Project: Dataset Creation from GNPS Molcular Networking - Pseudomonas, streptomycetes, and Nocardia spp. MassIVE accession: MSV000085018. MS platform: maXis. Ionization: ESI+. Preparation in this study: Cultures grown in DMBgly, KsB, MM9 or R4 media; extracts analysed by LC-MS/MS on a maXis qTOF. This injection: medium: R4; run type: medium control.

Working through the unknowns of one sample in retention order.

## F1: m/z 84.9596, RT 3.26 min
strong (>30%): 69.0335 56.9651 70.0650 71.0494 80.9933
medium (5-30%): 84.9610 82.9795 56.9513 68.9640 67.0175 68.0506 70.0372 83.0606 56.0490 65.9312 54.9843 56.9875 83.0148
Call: Likely inorganic or metal-containing ion. This scan alone may not settle the call. (p = 0.78)

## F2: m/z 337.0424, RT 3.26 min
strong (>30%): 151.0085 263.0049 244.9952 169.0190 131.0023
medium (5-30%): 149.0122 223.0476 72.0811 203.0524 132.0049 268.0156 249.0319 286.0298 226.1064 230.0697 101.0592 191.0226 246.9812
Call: Likely metal adduct ion. (p = 0.69)

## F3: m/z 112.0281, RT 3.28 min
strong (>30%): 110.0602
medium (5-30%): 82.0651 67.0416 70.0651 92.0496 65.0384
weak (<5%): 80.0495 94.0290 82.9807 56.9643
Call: Not annotated.

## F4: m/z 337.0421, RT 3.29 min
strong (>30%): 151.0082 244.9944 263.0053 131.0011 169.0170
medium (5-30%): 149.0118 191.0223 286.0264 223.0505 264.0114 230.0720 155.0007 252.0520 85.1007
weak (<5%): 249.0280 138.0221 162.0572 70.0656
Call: Likely metal adduct ion. (p = 0.69)

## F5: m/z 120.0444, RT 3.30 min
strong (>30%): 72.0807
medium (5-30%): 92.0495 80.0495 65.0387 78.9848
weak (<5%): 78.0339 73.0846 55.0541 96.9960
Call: Precursor loses CO to 92.0495. The ion is C7H6NO+. This scan alone may not settle the call. Some main peaks are unassigned, so the spectrum may be mixed.

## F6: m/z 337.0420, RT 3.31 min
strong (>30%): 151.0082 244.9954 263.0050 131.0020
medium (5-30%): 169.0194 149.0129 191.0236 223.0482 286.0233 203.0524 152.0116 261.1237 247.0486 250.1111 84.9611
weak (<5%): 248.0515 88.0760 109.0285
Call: Likely metal adduct ion. (p = 0.69)

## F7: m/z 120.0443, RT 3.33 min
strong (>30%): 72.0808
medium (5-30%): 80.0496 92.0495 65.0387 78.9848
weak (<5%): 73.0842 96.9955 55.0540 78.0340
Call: Precursor loses CO to 92.0495. The ion is C7H6NO+. This scan alone may not settle the call. Some main peaks are unassigned, so the spectrum may be mixed.

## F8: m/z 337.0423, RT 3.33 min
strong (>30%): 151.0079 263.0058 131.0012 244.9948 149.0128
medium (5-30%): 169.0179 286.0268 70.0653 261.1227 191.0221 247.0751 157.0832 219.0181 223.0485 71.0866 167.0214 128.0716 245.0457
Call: Likely metal adduct ion. (p = 0.69)

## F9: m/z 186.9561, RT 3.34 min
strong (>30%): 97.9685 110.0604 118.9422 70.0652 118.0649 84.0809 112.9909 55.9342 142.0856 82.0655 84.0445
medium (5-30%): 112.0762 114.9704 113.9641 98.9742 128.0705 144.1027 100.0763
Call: Reads as iron adduct ion (FeC4H5NO4+). This scan alone may not settle the call. (p = 0.85)

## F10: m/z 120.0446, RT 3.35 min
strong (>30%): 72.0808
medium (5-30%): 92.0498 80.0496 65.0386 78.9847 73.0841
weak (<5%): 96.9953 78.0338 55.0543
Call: Precursor loses CO to 92.0498. The ion is C7H6NO+. This scan alone may not settle the call. Some main peaks are unassigned, so the spectrum may be mixed.

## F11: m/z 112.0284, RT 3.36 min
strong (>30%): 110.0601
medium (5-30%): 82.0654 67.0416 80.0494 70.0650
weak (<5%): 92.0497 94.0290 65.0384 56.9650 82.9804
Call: Unknown.

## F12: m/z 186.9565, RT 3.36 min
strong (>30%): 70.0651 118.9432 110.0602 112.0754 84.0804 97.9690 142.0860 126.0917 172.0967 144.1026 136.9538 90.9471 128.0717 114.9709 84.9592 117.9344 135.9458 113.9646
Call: Reads as iron adduct ion (FeC4H5NO4+). This scan alone may not settle the call. (p = 0.85)

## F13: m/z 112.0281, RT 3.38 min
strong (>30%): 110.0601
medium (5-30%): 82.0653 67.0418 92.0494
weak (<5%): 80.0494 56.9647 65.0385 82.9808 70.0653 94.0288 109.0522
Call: Unknown.

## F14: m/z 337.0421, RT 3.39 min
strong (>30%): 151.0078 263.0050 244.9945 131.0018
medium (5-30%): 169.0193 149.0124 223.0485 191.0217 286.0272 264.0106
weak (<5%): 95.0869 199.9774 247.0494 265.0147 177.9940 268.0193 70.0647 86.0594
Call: Likely metal adduct ion. (p = 0.69)

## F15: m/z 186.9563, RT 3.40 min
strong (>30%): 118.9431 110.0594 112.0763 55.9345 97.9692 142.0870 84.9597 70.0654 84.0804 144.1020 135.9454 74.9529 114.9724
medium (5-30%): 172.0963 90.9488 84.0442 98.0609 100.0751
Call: Reads as iron adduct ion (FeC4H5NO4+). This scan alone may not settle the call. (p = 0.85)

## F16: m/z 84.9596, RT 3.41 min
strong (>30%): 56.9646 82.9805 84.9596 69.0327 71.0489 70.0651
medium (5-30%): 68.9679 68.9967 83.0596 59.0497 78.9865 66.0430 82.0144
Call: Likely inorganic or metal-containing ion. This scan alone may not settle the call. (p = 0.78)

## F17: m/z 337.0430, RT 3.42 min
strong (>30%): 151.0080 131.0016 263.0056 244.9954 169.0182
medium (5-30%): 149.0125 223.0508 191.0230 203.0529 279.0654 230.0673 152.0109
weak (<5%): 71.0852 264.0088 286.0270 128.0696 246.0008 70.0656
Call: Likely metal adduct ion. (p = 0.69)

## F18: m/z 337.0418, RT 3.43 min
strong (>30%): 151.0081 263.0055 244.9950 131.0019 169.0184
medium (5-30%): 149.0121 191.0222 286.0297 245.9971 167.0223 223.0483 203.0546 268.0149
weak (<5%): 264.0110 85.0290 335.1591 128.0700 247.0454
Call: Likely metal adduct ion. (p = 0.69)

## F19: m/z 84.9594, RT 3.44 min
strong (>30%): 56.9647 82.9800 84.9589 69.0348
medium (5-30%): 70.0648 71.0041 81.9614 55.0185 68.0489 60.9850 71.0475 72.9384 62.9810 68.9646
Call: Likely inorganic or metal-containing ion. (p = 0.80)

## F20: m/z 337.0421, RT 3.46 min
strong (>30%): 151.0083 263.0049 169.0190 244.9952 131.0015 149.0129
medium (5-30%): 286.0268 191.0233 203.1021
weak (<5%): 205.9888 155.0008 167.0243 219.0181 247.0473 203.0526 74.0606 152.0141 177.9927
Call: Likely metal adduct ion. (p = 0.69)

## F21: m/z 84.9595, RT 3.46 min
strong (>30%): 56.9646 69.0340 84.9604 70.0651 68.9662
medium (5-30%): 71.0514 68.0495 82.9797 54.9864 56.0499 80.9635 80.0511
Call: Likely inorganic or metal-containing ion. This scan alone may not settle the call. (p = 0.78)

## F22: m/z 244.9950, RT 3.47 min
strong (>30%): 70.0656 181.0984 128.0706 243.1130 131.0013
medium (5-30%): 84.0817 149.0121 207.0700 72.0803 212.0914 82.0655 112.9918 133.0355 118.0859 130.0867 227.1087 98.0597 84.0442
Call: No annotation.

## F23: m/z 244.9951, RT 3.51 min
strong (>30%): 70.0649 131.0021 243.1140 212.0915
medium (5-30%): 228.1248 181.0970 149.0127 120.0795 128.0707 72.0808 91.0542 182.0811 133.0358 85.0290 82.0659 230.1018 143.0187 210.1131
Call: By mass alone: 85.0290 C4H5O2+.

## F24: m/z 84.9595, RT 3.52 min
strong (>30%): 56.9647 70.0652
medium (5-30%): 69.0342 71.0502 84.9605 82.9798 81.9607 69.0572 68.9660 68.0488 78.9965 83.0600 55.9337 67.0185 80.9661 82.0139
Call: Precursor loses CO to 56.9647.

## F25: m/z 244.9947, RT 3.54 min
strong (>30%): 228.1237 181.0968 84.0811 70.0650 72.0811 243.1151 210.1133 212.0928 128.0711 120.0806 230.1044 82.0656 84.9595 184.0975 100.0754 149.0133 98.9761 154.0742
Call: Unknown.
